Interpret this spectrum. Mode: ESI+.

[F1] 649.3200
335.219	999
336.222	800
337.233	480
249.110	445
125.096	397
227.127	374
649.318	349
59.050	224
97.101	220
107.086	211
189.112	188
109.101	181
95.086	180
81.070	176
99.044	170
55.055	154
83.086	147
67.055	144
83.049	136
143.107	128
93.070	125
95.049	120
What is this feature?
By mass alone: 109.101 C8H13+, 107.086 C8H11+, 97.101 C7H13+, 95.086 C7H11+, 93.070 C7H9+, 83.086 C6H11+, 81.070 C6H9+, 67.055 C5H7+, 59.050 C3H7O+, 55.055 C4H7+. tR 3.8 min.

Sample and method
Organism or sample type: Homo sapiens
Instrument: Q Exactive
Method: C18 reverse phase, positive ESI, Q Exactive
Material: feces
Time: day 4
Extract: ethanol-water (9:1)
Tags: SEED, untargeted metabolomics, fecal
